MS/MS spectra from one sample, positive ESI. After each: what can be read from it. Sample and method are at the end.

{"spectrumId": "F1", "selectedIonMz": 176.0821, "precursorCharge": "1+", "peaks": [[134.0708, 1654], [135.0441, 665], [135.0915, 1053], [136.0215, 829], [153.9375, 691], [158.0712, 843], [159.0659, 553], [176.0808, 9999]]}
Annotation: C9H10N3O+; most likely C9H9N3O as [M+H]+. No structure assigned. Retention time: 554 s.

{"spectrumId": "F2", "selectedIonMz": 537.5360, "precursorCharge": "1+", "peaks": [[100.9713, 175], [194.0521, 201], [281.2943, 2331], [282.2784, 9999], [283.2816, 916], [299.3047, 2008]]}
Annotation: Tentatively N-[2-(hexadecanoylamino)ethyl]hexadecanamide, CCCCCCCCCCCCCCCC(=O)NCCNC(=O)CCCCCCCCCCCCCCC or a related isomer (C34H68N2O2, [M+H]+). Class: Fatty Acyls. Retention time: 555 s.
Structure candidates for C34H68N2O2 [M+H]+, most likely first: N-[2-(hexadecanoylamino)ethyl]hexadecanamide, CCCCCCCCCCCCCCCC(=O)NCCNC(=O)CCCCCCCCCCCCCCC 0.68; none of these 0.32
Peak formulas, by exact mass: 281.2943: C18H37N2+; 282.2784: C18H36NO+; 299.3047: C18H39N2O+

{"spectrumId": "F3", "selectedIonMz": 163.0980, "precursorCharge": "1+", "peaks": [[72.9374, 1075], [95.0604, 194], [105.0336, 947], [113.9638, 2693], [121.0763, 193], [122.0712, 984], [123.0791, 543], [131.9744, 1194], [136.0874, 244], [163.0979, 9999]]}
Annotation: Best ion formula, uncertain: C8H11N4+. This spectrum alone may not be enough to confirm it. Retention time: 556 s.

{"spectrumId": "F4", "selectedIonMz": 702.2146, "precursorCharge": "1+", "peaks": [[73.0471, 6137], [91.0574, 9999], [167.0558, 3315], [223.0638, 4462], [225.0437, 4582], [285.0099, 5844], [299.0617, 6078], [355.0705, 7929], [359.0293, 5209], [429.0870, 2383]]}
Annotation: Likely siloxane background ion. Retention time: 556 s.

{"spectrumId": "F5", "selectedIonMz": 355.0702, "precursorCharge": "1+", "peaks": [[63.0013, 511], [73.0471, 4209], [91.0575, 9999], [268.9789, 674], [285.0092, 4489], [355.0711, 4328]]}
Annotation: Likely siloxane background ion. Retention time: 556 s.

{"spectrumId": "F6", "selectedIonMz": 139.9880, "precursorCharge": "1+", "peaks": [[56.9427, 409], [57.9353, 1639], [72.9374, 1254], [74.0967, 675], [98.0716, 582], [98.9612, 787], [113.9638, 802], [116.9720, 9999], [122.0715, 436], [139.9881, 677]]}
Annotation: Probably not a sample metabolite as such: nickel adduct ion, NiC4H6N2+. Retention time: 558 s.

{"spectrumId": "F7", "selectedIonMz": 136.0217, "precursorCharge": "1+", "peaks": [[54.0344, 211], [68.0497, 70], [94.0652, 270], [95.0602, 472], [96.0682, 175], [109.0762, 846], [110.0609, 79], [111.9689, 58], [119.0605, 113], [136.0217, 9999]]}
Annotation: Best ion formula, uncertain: C7H6NS+. Retention time: 559 s.

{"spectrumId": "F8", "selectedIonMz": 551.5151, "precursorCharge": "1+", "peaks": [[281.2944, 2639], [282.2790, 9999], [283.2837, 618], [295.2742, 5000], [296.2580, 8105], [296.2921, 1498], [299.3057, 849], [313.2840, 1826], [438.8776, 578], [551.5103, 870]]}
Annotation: Best ion formula, uncertain: C34H67N2O3+. Retention time: 559 s.
Peak formulas, by exact mass: 281.2944: C18H37N2+; 282.2790: C18H36NO+; 295.2742: C18H35N2O+; 296.2580: C18H34NO2+; 299.3057: C18H39N2O+; 313.2840: C18H37N2O2+; 551.5103: C34H67N2O3+ (precursor)

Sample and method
Acquired on: Q Exactive
Run type: standard
Method: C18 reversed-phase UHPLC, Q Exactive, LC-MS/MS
Material: Sigma chemical standard mixture
Dataset: ONR - Primary - Standards
Repository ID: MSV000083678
